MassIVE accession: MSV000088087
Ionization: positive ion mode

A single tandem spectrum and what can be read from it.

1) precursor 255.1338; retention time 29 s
55.055 / 11 "C4H7+", 70.065 / 23 "C4H8N+ loss of C8H11NO4", 83.049 / 10 "C5H7O+ loss of C7H12N2O3", 84.081 / 12 "C5H10N+ loss of C7H9NO4", 87.044 / 11 "C4H7O2+ loss of C8H12N2O2", 101.060 / 20 "C5H9O2+ loss of C7H10N2O2", 110.060 / 10 "C6H8NO+ loss of C6H11NO3", 110.071 / 13, 111.044 / 19 "C6H7O2+ loss of C6H12N2O2", 112.076 / 13 "C6H10NO+ loss of C6H9NO3", 112.087 / 10, 120.081 / 13 "C8H10N+ loss of C4H9NO4", 126.055 / 9 "C6H8NO2+ loss of C6H11NO2", 136.076 / 10 "C8H10NO+ loss of C4H9NO3", 137.071 / 15 "C7H9N2O+ loss of C5H10O3", 138.055 / 12 "C7H8NO2+ loss of C5H11NO2", 146.093 / 18, 155.082 / 12 "C7H11N2O2+ loss of C5H8O2", 164.071 / 9 "C9H10NO2+ loss of C3H9NO2", 184.060 / 8 "C8H10NO4+ loss of C4H9N", 192.066 / 9 "C10H10NO3+ loss of C2H9NO", 192.113 / 11, 195.113 / 9 "C10H15N2O2+ loss of C2H4O2", 196.098 / 11 "C10H14NO3+ loss of C2H5NO", 210.077 / 9 "C10H12NO4+ loss of C2H7N", 210.113 / 8 "C11H16NO3+ loss of CH3NO", 210.124 / 16, 220.108 / 10, 237.123 / 23 "C12H17N2O3+ loss of H2O", 238.035 / 14, 238.071 / 18, 238.107 / 16 "C12H16NO4+ loss of NH3", 238.119 / 30, 239.102 / 10 "C11H15N2O4+ loss of CH4", 239.139 / 15, 255.134 / 100 "C12H19N2O4+ precursor"
-> Best ion formula, uncertain: C12H19N2O4+. This scan alone may not settle the call. Estimated probability 0.88.
